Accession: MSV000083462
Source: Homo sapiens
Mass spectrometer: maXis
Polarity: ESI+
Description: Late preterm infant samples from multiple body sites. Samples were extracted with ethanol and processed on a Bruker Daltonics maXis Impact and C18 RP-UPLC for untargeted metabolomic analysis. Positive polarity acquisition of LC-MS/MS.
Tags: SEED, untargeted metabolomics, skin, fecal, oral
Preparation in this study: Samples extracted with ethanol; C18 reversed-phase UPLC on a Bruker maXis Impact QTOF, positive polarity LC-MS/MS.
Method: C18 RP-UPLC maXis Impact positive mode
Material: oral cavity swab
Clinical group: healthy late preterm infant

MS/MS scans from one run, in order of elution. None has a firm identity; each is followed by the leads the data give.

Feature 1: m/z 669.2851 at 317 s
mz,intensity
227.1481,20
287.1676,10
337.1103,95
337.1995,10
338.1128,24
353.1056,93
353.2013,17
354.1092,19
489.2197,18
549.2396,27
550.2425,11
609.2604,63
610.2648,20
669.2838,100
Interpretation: Precursor loses C6H12O6 to 489.2197.

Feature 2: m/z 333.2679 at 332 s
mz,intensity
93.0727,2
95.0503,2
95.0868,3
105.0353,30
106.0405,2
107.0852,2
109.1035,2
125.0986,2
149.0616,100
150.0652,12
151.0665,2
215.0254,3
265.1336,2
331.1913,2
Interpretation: Composition C18H37O5+; not identified further. A better scan would help confirm this. Much of the strong signal is not assigned to this ion.

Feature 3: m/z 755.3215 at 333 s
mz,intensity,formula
195.1197,5,C15H15+
253.1619,9,C18H21O+
313.1819,8,
409.1679,7,
410.1689,4,
455.2060,5,C24H32NaO7+
515.2299,5,
575.2556,12,
635.2775,21,
636.2861,7,
695.2997,50,
696.3014,18,
697.3089,4,
755.3204,100,precursor
Interpretation: Ion formula probably C34H52NaO17+. Estimated probability 0.67.

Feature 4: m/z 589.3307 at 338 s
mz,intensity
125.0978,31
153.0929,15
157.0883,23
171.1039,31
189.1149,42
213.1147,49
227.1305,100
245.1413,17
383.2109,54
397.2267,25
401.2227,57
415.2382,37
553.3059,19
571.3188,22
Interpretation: Precursor loses H2O to 571.3188. Tentative formulas, best first: C35H45N2O6+, score 0.08.

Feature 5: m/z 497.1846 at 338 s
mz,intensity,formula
89.0599,4,C4H9O2+
111.1171,3,C8H15+
133.0879,5,C6H13O3+
149.0629,2,
177.1142,3,C8H17O4+
233.0811,15,
261.1129,9,
283.1794,4,
381.1006,11,C19H18NaO7+
382.1038,3,
385.1964,3,
495.3031,3,
495.3375,3,
497.1854,100,precursor
Interpretation: Ion C25H30NaO9+, likely [M+Na]+ of C25H30O9; structure open. Likely class: Benzene and substituted derivatives. A better scan would help confirm this. Estimated probability 0.82.

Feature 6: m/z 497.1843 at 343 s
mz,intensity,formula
105.0337,2,
129.0537,5,
133.0883,2,C6H13O3+
233.0809,24,
234.0860,2,
261.1107,3,
277.0721,13,
278.0750,3,
375.1422,2,
381.0994,24,C19H18NaO7+
382.1042,5,
385.1914,1,
495.2885,2,
497.1850,100,precursor
Interpretation: Ion C25H30NaO9+, likely [M+Na]+ of C25H30O9; structure open. Likely class: Benzene and substituted derivatives. Estimated probability 0.87.

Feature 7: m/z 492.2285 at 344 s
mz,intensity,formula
105.0352,39,C7H5O+
129.0544,12,C6H9O3+
149.0254,23,C8H5O3+
149.0610,57,C9H9O2+
163.0772,100,C10H11O2+
164.0804,13,
184.0747,12,
233.0833,14,C13H13O4+
245.0706,10,
277.0714,30,C14H13O6+
381.1010,13,
489.2873,24,
490.2885,12,
490.3258,11,
Interpretation: Ion C25H34NO9+, likely [M+NH4]+ of C25H30O9; structure open. Likely class: Benzene and substituted derivatives. This ion alone may not settle the call. Estimated probability 0.79.

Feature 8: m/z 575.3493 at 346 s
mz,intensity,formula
97.1020,15,C7H13+
125.0974,52,C8H13O+
171.1023,22,C9H15O3+
189.1140,54,C9H17O4+
227.1304,75,C12H19O4+
245.1403,32,C12H21O5+
261.1125,57,C15H17O4+
337.1088,100,
338.1107,18,
365.1419,25,
369.2311,23,C20H33O6+
387.2429,42,C20H35O7+
415.2361,15,C21H35O8+
539.3296,12,C29H47O9+
Interpretation: Ion formula probably C29H51O11+. A better scan would help confirm this. Estimated probability 0.68.

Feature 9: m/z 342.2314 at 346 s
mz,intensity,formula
86.0975,5,
95.0871,5,C7H11+
105.0352,100,C7H5O+
106.0381,9,
107.0883,5,
133.1019,7,C10H13+
139.1143,5,C9H15O+
147.1194,9,C11H15+
149.0588,5,C9H9O2+
163.0772,80,C10H11O2+
164.0813,11,
165.1295,5,C11H17O+
193.1254,6,C12H17O2+
278.2141,6,C17H28NO2+
Interpretation: Ion C18H32NO5+, likely [M+NH4]+ of C18H28O5; structure open. A better scan would help confirm this. Estimated probability 0.80.
Ranked candidates for C18H28O5 [M+NH4]+: 2-[2-(2-ethoxypropoxy)propoxy]propyl benzoate, CCOC(C)COC(C)COC(C)COC(=O)c1ccccc1: 17% | CC(C)OCC(C)OCCOCC(C)OC(=O)c1ccccc1: 4% | other: 79%

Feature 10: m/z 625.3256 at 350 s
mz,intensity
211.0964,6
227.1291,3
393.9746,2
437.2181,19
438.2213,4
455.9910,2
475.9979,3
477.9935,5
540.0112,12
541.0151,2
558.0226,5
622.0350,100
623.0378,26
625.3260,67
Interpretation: Ion formula probably C30H50NaO12+. A better scan would help confirm this. Much of the strong signal is not assigned to this ion.

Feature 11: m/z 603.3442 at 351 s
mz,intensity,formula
97.1032,12,C7H13+
125.0977,40,C8H13O+
153.0927,18,C9H13O2+
171.1038,25,C9H15O3+
189.1140,50,C9H17O4+
227.1297,100,C12H19O4+
228.1339,14,
379.2153,9,C21H31O6+
397.2258,61,C21H33O7+
398.2297,12,
415.2365,62,C21H35O8+
416.2416,15,
567.3228,14,C30H47O10+
585.3344,16,C30H49O11+
Interpretation: Ion formula probably C30H51O12+.

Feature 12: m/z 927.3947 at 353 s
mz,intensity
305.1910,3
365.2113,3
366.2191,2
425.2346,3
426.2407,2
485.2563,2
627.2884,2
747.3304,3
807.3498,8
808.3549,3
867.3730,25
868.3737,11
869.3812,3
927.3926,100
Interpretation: Precursor loses C2H4O2 to 867.3730, C6H12O6 to 747.3304.

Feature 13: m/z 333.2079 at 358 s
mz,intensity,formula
93.0683,1,
95.0507,1,
105.0348,24,C7H5O+
105.0704,1,
106.0393,3,
109.1018,2,
119.0870,2,
149.0607,100,C9H9O2+
150.0640,15,
175.0974,1,
179.0039,1,
197.0155,2,
215.0223,2,
331.1903,7,
Interpretation: Ion formula probably C18H30NaO4+. This ion alone may not settle the call. Estimated probability 0.88.

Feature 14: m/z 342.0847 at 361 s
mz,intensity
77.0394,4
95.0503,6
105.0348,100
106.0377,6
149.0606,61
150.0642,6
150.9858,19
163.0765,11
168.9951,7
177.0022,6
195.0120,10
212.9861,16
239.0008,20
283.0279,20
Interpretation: Tentative formulas, best first: C13H17N3O6P+, score 0.19.

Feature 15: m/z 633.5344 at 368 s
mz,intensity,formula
97.1024,15,C7H13+
111.1183,14,C8H15+
149.0609,83,C9H9O2+
151.1132,11,C10H15O+
155.1438,15,C10H19O+
179.1449,16,C12H19O+
245.2276,42,C18H29+
253.2552,14,C17H33O+
263.2380,61,C18H31O+
281.2490,100,C18H33O2+
282.2517,19,
299.2601,71,C18H35O3+
300.2645,16,
337.1062,24,
Interpretation: Ion formula probably C36H73O8+. A better scan would help confirm this. Estimated probability 0.84.

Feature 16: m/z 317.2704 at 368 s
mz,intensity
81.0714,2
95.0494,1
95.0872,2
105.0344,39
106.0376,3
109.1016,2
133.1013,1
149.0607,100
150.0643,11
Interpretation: Ion C18H37O4+, likely [M+H]+ of C18H36O4; structure open.

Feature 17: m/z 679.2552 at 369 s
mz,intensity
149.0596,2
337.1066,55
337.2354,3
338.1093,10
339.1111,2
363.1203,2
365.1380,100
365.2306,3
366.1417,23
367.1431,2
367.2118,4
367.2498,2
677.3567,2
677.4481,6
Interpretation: Tentative formulas, best first: C40H39O10+, score 0.15.

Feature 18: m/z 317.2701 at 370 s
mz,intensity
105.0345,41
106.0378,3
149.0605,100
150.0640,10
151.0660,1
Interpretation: Ion C18H37O4+, likely [M+H]+ of C18H36O4; structure open.

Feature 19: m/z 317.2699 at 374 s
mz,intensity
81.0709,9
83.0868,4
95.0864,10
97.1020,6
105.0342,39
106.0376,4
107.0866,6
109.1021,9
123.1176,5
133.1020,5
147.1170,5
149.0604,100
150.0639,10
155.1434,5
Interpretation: Ion C18H37O4+, likely [M+H]+ of C18H36O4; structure open.

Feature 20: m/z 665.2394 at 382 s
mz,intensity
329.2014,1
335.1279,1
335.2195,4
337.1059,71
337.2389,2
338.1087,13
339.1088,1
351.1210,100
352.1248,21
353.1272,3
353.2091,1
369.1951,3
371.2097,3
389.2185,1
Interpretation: Tentative formulas, best first: C39H37O10+, score 0.23.

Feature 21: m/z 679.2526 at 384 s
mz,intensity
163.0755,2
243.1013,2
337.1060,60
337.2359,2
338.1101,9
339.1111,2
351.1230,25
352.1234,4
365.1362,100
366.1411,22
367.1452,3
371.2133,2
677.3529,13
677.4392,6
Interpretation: Ion C38H40NaO10+, likely [2M+Na]+ of C19H20O5; structure open. This ion alone may not settle the call. Estimated probability 0.74.

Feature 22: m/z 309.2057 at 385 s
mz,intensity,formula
81.0342,2,
93.0728,2,
95.0857,2,
107.0864,2,
109.0999,2,
119.0870,2,
123.0445,15,C7H7O2+
151.0743,3,
179.1064,7,C11H15O2+
193.1227,100,C12H17O2+
194.1264,11,
195.1296,2,
215.0198,2,
263.2028,2,
Interpretation: Ion C18H29O4+, likely [M+H]+ of C18H28O4; structure open. Estimated probability 0.78.

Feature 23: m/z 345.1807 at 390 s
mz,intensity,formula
105.0341,100,C7H5O+
106.0378,10,
149.0600,4,
163.0752,90,
164.0778,10,
233.0574,6,C7H15NaO5P+
289.1141,11,
290.1221,3,
291.0931,4,
345.1820,21,precursor
Interpretation: Ion C15H31NaO5P+, likely [M+Na]+ of C15H31O5P; structure open. Likely class: Organic phosphonic acids and derivatives. A better scan would help confirm this. Estimated probability 0.73.
Ranked candidates for C15H31O5P [M+Na]+: butyl 3-dibutoxyphosphorylpropanoate, CCCCOC(=O)CCP(=O)(OCCCC)OCCCC: 33% | butyl 2-dibutoxyphosphorylpropanoate, CCCCOC(=O)C(C)P(=O)(OCCCC)OCCCC: 5% | other: 62%

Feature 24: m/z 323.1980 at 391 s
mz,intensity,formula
93.0709,3,
98.9853,5,H4O4P+
105.0340,5,C7H5O+
109.0054,7,C2H6O3P+
137.0002,100,C3H6O4P+
138.0020,3,
138.9772,7,
143.1071,2,
149.0597,4,
155.0103,15,C3H8O5P+
156.9904,14,
211.0685,2,
215.0203,3,
321.2390,3,
Interpretation: Ion C15H32O5P+, likely [M+H]+ of C15H31O5P; structure open. Likely class: Organic phosphonic acids and derivatives. Estimated probability 0.77.
Ranked candidates for C15H31O5P [M+H]+: butyl 3-dibutoxyphosphorylpropanoate, CCCCOC(=O)CCP(=O)(OCCCC)OCCCC: 49% | other: 51%

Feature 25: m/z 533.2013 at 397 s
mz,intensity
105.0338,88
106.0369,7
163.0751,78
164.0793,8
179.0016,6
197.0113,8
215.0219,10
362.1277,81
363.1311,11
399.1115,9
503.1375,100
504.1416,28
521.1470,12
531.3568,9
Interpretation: Ion formula probably C26H26FN8O4+. This spectrum alone may not be enough to confirm it. Estimated probability 0.72.
Ranked candidates for C26H25FN8O4 [M+H]+: C#CCN(Cc1cc2c(=O)[nH]c(C)nc2cc1C)c1ccc(C(=O)NC(CCc2nn[nH]n2)C(=O)O)c(F)c1: 50% | other: 50%

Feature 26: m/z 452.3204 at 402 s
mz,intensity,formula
89.0600,28,C4H9O2+
101.0965,11,C6H13O+
111.0445,12,C6H7O2+
145.1212,29,
155.0703,100,C8H11O3+
157.0845,25,
163.1317,60,
173.0815,16,C8H13O4+
217.1081,34,C10H17O5+
255.1616,13,
261.1342,11,
317.1962,28,
421.1782,12,
449.2568,11,
Interpretation: [M+NH4]+ of C22H42O8; a weak lead is Bis[2-(2-butoxyethoxy)ethyl] hexandioate, CCCCOCCOCCOC(=O)CCCCC(=O)OCCOCCOCCCC or something close to it. Estimated probability 0.63.
Ranked candidates for C22H42O8 [M+NH4]+: Bis[2-(2-butoxyethoxy)ethyl] hexandioate, CCCCOCCOCCOC(=O)CCCCC(=O)OCCOCCOCCCC: 37% | other: 63%

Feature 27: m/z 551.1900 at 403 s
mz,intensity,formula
105.0337,11,C7H5O+
149.0595,100,C9H9O2+
150.0625,10,
163.0758,5,C10H11O2+
164.0782,1,
193.0857,8,C11H13O3+
333.0933,1,
548.3840,3,
Interpretation: Ion formula probably C30H31O10+. A better scan would help confirm this. Estimated probability 0.82.

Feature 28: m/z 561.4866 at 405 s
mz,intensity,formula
81.0708,5,C6H9+
95.0858,10,C7H11+
109.1016,9,C8H13+
135.1166,6,C10H15+
293.2464,8,C19H33O2+
307.2624,13,C20H35O2+
321.2784,7,C21H37O2+
405.3721,11,C27H49O2+
419.3866,10,C28H51O2+
449.3618,5,C28H49O4+
463.3755,6,
543.4741,12,
559.3813,11,
561.4859,100,precursor
Interpretation: Ion formula probably C36H65O4+. A better scan would help confirm this. Estimated probability 0.88.

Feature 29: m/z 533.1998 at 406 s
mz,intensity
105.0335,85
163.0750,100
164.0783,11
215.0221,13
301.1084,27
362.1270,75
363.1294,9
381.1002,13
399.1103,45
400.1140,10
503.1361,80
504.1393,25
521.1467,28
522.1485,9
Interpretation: Ion formula probably C26H26FN8O4+. This spectrum alone may not be enough to confirm it. Estimated probability 0.69.
Ranked candidates for C26H25FN8O4 [M+H]+: C#CCN(Cc1cc2c(=O)[nH]c(C)nc2cc1C)c1ccc(C(=O)NC(CCc2nn[nH]n2)C(=O)O)c(F)c1: 50% | other: 50%
